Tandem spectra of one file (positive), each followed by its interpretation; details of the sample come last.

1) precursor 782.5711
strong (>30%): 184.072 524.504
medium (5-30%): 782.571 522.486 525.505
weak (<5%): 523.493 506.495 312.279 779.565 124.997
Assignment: Assigned ions: 522.486 C33H64NO3+, 184.072 C5H15NO4P+. Probably PC 36:4, C44H80NO8P, as [M+H]+. (p = 0.75). Elutes at 8.3 min.

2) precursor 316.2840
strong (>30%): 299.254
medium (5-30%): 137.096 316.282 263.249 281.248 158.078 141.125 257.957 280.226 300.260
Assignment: Neutral losses: NH3 to 299.254, H2O + NH3 to 281.248. Assigned ions: 299.254 C18H35O3+, 137.096 C9H13O+. Tentative composition C18H38NO3+. (p = 0.87). Elutes at 8.8 min.
Candidates for C18H34O3 [M+NH4]+, with the chance of each: FA 18:1+1O, CCCCCCCCC1OC1CCCCCCCC(=O)O 26%; 12-Oxooctadecanoic acid, CCCCCCC(=O)CCCCCCCCCCC(=O)O 8%; 4-Oxooctadecanoic acid, CCCCCCCCCCCCCCC(=O)CCC(=O)O 7%; 10-Oxooctadecanoic acid, CCCCCCCCC(=O)CCCCCCCCC(=O)O 7%; 13-oxo-octadecanoic acid, CCCCCC(=O)CCCCCCCCCCCC(=O)O 4%; something else 48%

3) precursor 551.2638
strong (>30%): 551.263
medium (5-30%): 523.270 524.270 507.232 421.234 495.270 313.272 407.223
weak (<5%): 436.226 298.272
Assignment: Neutral losses: CO to 523.270. Elutes at 8.9 min.

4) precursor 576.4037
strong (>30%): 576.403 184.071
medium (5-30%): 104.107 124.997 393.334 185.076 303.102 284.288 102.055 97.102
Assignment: A weak lead: LPC 22:2, C30H58NO7P, [M+H]+. (p = 0.58). Elutes at 8.9 min.

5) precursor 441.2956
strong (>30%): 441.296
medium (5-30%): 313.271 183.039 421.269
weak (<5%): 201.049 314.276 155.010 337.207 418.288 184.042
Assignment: Tentative composition C21H46O7P+. (p = 0.78). Elutes at 9.0 min.

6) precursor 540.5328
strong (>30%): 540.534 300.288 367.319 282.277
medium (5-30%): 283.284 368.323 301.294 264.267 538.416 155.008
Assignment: Tentative composition C34H70NO3+. (p = 0.57). Elutes at 9.3 min.

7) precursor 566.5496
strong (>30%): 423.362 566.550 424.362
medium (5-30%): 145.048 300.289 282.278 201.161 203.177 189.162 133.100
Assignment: Tentative composition C36H72NO3+. A better scan would help confirm this. Much of the strong signal is not assigned to this ion. Elutes at 9.3 min.

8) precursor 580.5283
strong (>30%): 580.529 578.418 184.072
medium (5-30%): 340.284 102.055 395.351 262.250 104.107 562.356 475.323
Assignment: Fragments with one fitting formula: 104.107 C5H14NO+, 102.055 C4H8NO2+. Often a marker: 104.107 (choline); isomers are possible. Elutes at 9.6 min.

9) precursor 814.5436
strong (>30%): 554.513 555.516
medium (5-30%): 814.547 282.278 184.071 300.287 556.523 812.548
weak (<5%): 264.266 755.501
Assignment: Probably PI-Cer 34:0;O4, C40H80NO13P, as [M+H]+. (p = 0.78). Elutes at 9.8 min.

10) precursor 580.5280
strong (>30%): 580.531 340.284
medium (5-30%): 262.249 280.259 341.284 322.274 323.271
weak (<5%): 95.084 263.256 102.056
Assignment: Fragments: 340.284 C20H38NO3+, 262.249 C18H32N+. Tentative composition C36H70NO4+. (p = 0.60). Elutes at 10.0 min.

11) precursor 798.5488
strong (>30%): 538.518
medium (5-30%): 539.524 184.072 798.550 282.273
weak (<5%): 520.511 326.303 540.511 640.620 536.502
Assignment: Probably PI-Cer 34:0;O3, C40H80NO12P, as [M+H]+. A better scan would help confirm this. (p = 0.70). Elutes at 10.6 min.

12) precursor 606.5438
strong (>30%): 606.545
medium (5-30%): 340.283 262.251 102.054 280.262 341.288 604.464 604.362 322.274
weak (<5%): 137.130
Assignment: Fragment formulas: 340.283 C20H38NO3+, 280.262 C18H34NO+, 262.251 C18H32N+, 102.054 C4H8NO2+. Tentative composition C38H72NO4+. (p = 0.71). Elutes at 10.6 min.

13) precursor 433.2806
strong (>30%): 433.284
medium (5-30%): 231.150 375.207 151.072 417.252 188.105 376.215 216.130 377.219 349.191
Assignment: Neutral losses: C4H8 to 377.219. Tentative composition C28H37N2O2+. A better scan would help confirm this. Elutes at 10.9 min.

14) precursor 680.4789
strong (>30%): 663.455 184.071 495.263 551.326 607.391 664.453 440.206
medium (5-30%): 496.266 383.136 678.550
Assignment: Composition C42H67NO4P+; not identified further. (p = 0.91). Elutes at 11.0 min.

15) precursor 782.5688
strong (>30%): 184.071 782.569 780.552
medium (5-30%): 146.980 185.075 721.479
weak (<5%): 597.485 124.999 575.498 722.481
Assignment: Tentative composition C44H81NO8P+. Class: Glycerophospholipids. (p = 0.70). Elutes at 11.1 min.

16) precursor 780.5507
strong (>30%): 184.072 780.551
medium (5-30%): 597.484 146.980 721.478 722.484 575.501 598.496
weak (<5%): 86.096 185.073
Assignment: Neutral losses: C3H9N to 721.478. Tentative composition C42H80NNaO8P+. (p = 0.62). Elutes at 11.2 min.

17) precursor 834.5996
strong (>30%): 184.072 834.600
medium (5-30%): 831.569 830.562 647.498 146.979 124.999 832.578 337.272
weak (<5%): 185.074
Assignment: Fragment formulas: 647.498 C36H72O7P+, 184.072 C5H15NO4P+, 124.999 C2H6O4P+. Probably PC 40:6, C48H84NO8P, as [M+H]+. (p = 0.79). Elutes at 11.3 min.

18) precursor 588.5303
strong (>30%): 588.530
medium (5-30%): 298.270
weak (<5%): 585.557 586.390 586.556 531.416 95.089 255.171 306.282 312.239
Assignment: Tentative composition C36H71NNaO3+. This ion alone may not settle the call. Elutes at 11.5 min.

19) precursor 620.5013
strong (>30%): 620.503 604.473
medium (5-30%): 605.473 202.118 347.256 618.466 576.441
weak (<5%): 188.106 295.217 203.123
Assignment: Tentative composition C36H71KNO4+. This ion alone may not settle the call. (p = 0.57). Elutes at 11.9 min.

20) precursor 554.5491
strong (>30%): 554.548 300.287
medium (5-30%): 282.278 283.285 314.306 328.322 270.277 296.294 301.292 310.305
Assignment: Tentative formulas, best first: C35H72NO3+, score 0.70. If right, neutral C35H71NO3, [M+H]+. Assuming C35H72NO3+: fragment formulas: 314.306 C19H40NO2+, 310.305 C20H40NO+, 300.287 C18H38NO2+, 296.294 C19H38NO+, 282.278 C18H36NO+, 270.277 C17H36NO+. Elutes at 11.9 min.

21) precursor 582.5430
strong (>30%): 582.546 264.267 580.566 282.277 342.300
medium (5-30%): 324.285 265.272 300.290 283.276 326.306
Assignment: Main product ions: 342.300 C20H40NO3+, 282.277 C18H36NO+, 264.267 C18H34N+. A weak lead: Cer 36:1;O3, C36H71NO4, [M+H]+. (p = 0.60). Elutes at 11.9 min.

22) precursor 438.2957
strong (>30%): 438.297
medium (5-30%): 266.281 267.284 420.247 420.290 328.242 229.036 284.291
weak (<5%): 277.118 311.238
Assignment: Tentative composition C21H45NO6P+. A better scan would help confirm this. Elutes at 12.0 min.

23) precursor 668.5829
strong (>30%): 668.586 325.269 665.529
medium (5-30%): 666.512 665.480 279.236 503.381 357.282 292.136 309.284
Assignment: No annotation. Elutes at 12.1 min.

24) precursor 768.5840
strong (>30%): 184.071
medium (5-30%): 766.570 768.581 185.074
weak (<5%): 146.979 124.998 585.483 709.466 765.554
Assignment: A weak lead: PC O-36:4, C44H82NO7P, [M+H]+. A better scan would help confirm this. (p = 0.63). Elutes at 12.1 min.

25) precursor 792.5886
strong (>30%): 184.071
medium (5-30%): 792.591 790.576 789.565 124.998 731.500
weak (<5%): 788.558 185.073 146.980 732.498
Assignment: Peaks explained: 184.071 C5H15NO4P+, 124.998 C2H6O4P+. Ion C46H83NO7P+, likely [M+H]+ of C46H82NO7P; structure open. Class: Glycerophospholipids. (p = 0.84). Elutes at 12.1 min.

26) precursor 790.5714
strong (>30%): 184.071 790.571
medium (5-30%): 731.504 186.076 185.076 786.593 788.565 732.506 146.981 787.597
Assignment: Tentative composition C44H82NNaO7P+. (p = 0.74). Elutes at 12.2 min.

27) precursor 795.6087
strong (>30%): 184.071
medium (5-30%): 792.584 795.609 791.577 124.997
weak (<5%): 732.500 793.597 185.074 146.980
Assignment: Probably PC O-38:5, C46H84NO7P, as [M+H]+. The selected precursor is its M+1 isotope peak. (p = 0.73). Elutes at 12.3 min.

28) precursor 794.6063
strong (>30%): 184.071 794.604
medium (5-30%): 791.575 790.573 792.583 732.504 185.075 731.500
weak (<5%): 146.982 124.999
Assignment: Tentative composition C46H85NO7P+. Class: Glycerophospholipids. (p = 0.63). Elutes at 12.4 min.

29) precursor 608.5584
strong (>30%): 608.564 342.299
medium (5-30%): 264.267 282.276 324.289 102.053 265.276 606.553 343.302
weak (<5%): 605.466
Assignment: Tentative formulas, best first: C38H74NO4+, score 0.61. Assuming C38H74NO4+: assigned ions: 342.299 C20H40NO3+, 264.267 C18H34N+. Elutes at 12.4 min.

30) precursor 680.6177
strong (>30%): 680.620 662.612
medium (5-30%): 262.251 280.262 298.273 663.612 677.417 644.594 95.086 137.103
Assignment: Neutral losses: 2 H2O to 644.594. Peaks explained: 644.594 C42H78NO3+, 298.273 C18H36NO2+, 280.262 C18H34NO+, 262.251 C18H32N+. Composition C42H82NO5+; not identified further. Elutes at 12.5 min.

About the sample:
Source: Mus musculus
MS platform: maXis
This injection: health: NASH,lean, adenomas; strain: C57Bl/6; material: feces; treatment: normal chow diet; genotype: wild type; method: reverse phase C18, ESI positive, maXis Impact HD; time: 11 months; antibiotics: none; extract: ethanol-water (9:1)
Title: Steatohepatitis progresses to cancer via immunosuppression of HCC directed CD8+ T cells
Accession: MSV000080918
